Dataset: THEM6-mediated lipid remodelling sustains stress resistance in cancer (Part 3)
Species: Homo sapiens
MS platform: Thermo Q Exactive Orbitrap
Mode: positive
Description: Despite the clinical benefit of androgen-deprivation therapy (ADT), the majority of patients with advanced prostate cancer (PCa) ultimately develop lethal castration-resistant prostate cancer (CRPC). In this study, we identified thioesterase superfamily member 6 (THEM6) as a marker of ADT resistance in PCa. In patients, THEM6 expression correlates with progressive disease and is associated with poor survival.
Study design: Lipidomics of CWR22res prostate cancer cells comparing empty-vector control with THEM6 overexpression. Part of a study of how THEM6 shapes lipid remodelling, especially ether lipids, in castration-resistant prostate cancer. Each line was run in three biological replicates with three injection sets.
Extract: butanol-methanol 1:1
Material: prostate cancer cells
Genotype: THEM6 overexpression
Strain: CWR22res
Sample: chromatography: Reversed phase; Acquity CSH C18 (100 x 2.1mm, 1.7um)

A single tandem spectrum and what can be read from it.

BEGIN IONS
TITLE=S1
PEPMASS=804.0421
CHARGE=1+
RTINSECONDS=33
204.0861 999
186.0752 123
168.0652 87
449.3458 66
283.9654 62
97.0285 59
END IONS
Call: Not annotated.
